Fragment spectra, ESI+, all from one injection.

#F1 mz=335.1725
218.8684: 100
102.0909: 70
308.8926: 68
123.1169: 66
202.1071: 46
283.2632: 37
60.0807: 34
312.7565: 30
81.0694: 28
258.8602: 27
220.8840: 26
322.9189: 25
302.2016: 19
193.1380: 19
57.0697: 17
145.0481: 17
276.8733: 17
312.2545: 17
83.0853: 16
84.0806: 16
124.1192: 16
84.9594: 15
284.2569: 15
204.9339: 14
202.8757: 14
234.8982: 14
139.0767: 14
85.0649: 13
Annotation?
Unassigned. Observed at 14.4 min.

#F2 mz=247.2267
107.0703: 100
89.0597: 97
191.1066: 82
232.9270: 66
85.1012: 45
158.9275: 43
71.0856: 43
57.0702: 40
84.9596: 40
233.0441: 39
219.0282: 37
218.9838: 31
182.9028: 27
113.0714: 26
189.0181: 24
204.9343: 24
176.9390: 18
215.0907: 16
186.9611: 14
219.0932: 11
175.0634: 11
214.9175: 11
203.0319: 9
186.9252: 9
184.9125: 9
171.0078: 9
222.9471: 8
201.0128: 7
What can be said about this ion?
Likely formula C14H30O3 ([M+H]+, ion C14H31O3+). Some main peaks are unassigned, so the spectrum may be mixed. Observed at 14.7 min.

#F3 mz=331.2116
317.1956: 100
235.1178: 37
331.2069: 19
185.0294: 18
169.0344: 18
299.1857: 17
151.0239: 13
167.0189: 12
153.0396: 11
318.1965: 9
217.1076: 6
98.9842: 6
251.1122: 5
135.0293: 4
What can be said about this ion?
Ranked ion formulas (unconfirmed): C17H31O6+ (51% of fragment height). Top candidate: [M+H]+ of C17H30O6. Assuming C17H31O6+: peaks explained: 317.1956 C16H29O6+, 299.1857 C16H27O5+, 235.1178 C10H19O6+, 217.1076 C10H17O5+, 153.0396 C4H9O6+, 151.0239 C4H7O6+, 135.0293 C4H7O5+. Mass differences fit CH4O to 299.1857. Observed at 15.1 min.

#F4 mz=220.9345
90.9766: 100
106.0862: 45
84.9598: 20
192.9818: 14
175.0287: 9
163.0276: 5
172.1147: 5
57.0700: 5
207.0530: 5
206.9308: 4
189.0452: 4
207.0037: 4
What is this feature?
Not annotated. Observed at 15.2 min.

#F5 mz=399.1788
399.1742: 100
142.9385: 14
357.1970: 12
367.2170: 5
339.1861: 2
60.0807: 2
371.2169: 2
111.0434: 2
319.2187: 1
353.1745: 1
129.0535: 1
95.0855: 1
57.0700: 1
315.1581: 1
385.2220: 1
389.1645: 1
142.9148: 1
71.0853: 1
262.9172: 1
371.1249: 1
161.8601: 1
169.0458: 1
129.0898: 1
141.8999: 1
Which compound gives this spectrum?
Unknown. Observed at 15.3 min.

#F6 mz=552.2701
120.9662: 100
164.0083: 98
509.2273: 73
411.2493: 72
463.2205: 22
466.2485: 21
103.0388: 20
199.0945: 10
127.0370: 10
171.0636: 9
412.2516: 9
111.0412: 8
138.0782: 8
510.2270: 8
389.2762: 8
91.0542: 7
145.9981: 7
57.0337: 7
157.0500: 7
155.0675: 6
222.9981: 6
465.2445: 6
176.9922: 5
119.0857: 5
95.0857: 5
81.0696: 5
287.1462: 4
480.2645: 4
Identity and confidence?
Likely formula C26H44NO8P ([M+Na]+, ion C26H44NNaO8P+). Confidence 0.94. Observed at 15.5 min.
Ranked candidates for C26H44NO8P [M+Na]+: CCCCCC=CCC=CCC=CCC=CCCCC(=O)OC(COC=O)COP(=O)(O)OCCN (in silico) (14%) | CCCCCC=CCC=CCC=CCC=CCCCC(=O)OCC(COP(=O)(O)OCCN)OC=O (in silico) (6%) | none of these (80%)
Fragment ions: m/z 57.0337 C3H5O+ | m/z 81.0696 C6H9+ | m/z 91.0542 C7H7+ | m/z 95.0857 C7H11+ | m/z 103.0388 C4H7O3+ | m/z 111.0412 C4H8NaO2+ | m/z 119.0857 C9H11+ | m/z 127.0370 C4H8NaO3+ | m/z 145.9981 C2H6NNaO3P+ | m/z 155.0675 C6H12NaO3+ | m/z 157.0500 C7H9O4+ | m/z 164.0083 C2H8NNaO4P+ | m/z 171.0636 C6H12NaO4+ | m/z 176.9922 C3H7NaO5P+ | m/z 199.0945 C8H16NaO4+ | m/z 222.9981 C4H9NaO7P+ | m/z 411.2493 C24H36NaO4+ loss of C2H8NO4P | m/z 463.2205 C23H37NaO6P+ loss of C3H7NO2 | m/z 509.2273 C24H39NaO8P+ loss of C2H5N

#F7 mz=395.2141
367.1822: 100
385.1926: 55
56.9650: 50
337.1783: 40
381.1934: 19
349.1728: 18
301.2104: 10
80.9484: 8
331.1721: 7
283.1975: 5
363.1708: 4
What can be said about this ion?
Mass differences fit C2H4 to 367.1822, C2H6O to 349.1728. Observed at 15.7 min.

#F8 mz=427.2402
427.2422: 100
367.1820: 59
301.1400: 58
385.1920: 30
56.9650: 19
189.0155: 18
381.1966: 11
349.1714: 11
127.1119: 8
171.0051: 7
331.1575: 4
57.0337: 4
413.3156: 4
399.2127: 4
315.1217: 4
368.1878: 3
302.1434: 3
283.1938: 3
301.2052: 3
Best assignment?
Mass differences fit C3H6 to 385.1920. Observed at 15.7 min.

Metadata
Sample origin: Mus musculus
Instrument: Q Exactive HF
Material: pancreatic islets
Project: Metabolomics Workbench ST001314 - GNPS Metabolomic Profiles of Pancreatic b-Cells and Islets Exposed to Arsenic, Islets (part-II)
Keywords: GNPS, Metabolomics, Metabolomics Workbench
